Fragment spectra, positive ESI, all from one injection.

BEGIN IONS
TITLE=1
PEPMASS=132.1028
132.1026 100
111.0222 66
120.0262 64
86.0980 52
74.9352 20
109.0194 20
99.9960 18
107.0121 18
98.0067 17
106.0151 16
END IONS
C6H14NO2+; most likely C6H13NO2 as [M+H]+. No structure assigned. Some main peaks are unassigned, so the spectrum may be mixed. RT = 9.9 min

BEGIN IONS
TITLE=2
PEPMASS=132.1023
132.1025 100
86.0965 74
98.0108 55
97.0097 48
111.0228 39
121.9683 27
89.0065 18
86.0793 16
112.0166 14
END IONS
C6H14NO2+; most likely C6H13NO2 as [M+H]+. No structure assigned. RT = 10.1 min

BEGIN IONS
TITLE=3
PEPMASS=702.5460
700.4919 100
184.0747 68
702.5409 53 C39H77NO7P+ precursor
313.2774 51
339.2907 34 C21H39O3+
146.9833 26 C4H4O4P+
641.4182 21
517.4175 18
561.5261 17 C37H69O3+ (loss of C2H8NO4P)
390.2822 13
END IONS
The ion is C39H77NO7P+. Class: Glycerophospholipids. RT = 10.0 min

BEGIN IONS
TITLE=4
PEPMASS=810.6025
184.0746 100
810.5941 34
808.5901 12
146.9826 10
627.5391 9 C41H71O4+ (loss of C5H14NO4P)
629.5452 5
628.5356 5 C40H70NO4+ (loss of C6H15O4P)
125.0011 5 C2H6O4P+
806.5774 4
605.5543 4
END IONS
C46H85NO8P+; most likely C46H84NO8P as [M+H]+. No structure assigned. Class: Glycerophospholipids. RT = 10.0 min

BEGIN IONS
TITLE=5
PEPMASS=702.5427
700.4903 100
184.0751 85
313.2763 60 C19H37O3+
146.9815 52
702.5428 41 C39H77NO7P+ precursor
339.2947 39
495.4399 38
561.5261 25 C37H69O3+ (loss of C2H8NO4P)
641.4178 25
517.4266 17
END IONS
The ion is C39H77NO7P+. Class: Glycerophospholipids. RT = 10.0 min

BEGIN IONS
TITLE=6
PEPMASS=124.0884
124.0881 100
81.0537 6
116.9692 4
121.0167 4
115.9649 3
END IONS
Best ion formula, uncertain: C6H10N3+. This scan alone may not settle the call. RT = 9.9 min

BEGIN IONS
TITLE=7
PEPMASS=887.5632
627.5361 100
628.5367 48
625.5198 42
341.3075 18 C21H41O3+
626.5208 18
629.5449 12
339.2891 10 C21H39O3+
342.3058 8
203.1838 7
184.0740 6
END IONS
A weak lead: PI 38:4, C47H83O13P, [M+H]+. RT = 10.2 min

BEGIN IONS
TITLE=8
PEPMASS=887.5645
627.5358 100
625.5219 57
628.5390 35
626.5219 17
339.2875 16 C21H39O3+
341.3061 10 C21H41O3+
629.5471 8
305.9826 6
203.1847 5
361.2755 5 C23H37O3+
END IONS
A weak lead: PI 38:4, C47H83O13P, [M+H]+. RT = 10.2 min

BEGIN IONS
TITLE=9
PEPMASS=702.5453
700.4910 100
184.0737 78 C5H15NO4P+
146.9830 55 C4H4O4P+
313.2758 52 C19H37O3+
702.5434 51 C39H77NO7P+ precursor
339.2924 40 C21H39O3+
641.4193 20
495.4479 15 C31H59O4+
314.2790 15
340.2967 14
END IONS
The ion is C39H77NO7P+. Class: Glycerophospholipids. RT = 10.0 min

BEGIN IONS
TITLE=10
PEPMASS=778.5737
184.0744 100
778.5765 20 C45H81NO7P+ precursor
415.3212 14 C27H43O3+
364.2607 8
775.5735 5
637.5700 5 C40H78O3P+ (loss of C5H3NO4)
775.6061 5
185.0737 4
776.5388 4
639.5708 4
END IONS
Best ion formula, uncertain: C45H81NO7P+. RT = 9.8 min

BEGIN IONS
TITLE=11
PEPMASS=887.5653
627.5335 100
628.5383 46
625.5206 42
626.5250 30
341.3081 24 C21H41O3+
339.2899 18 C21H39O3+
629.5431 9
184.0725 7
884.4949 6
342.3065 5
END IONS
A weak lead: PI 38:4, C47H83O13P, [M+H]+. RT = 10.2 min

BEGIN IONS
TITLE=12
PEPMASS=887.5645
627.5385 100 C41H71O4+
625.5183 40
628.5364 27
341.3091 20 C21H41O3+
626.5237 13
629.5406 9
339.2892 8 C21H39O3+
203.1799 8 C15H23+
342.3115 5
395.3286 4
END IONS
A weak lead: PI 38:4, C47H83O13P, [M+H]+. RT = 10.1 min

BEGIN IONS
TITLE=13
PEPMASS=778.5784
184.0749 100
415.3255 12
146.9846 8 C4H4O4P+
776.5526 7
364.2685 7
264.2675 5 C18H34N+
185.0779 5
774.5375 4
416.3237 4
597.4853 4
END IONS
Best ion formula, uncertain: C45H81NO7P+. Class: Glycerophospholipids. RT = 9.8 min

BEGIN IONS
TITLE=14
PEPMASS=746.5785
184.0751 100
746.5697 36 C41H81NO8P+ precursor
577.5240 12 C37H69O4+ (loss of C4H12NO4P)
603.5345 12
578.5355 7
605.5590 7 C39H73O4+ (loss of C2H8NO4P)
185.0807 7
604.5375 5
124.9987 5 C2H6O4P+
392.2919 4
END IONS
Best ion formula, uncertain: C41H81NO8P+. Class: Glycerophospholipids. RT = 9.9 min

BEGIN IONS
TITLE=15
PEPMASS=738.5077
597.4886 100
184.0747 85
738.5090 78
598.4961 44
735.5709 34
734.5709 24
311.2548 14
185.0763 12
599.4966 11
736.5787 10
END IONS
The ion is C41H73NO8P+. RT = 10.0 min

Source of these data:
Organism: Mus musculus
Acquired on: Bruker impact HD (Q-TOF)
Preparation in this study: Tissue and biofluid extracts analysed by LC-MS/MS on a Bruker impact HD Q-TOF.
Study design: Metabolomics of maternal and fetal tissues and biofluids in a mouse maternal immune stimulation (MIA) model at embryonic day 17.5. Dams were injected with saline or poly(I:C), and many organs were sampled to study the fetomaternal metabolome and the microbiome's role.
Sample metadata: material: fetal brain; treatment: poly(I:C) (maternal immune stimulation); time: embryonic day 17.5
Dataset: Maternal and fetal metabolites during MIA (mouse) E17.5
Tags: Microbiome, pregnancy, fetomaternal
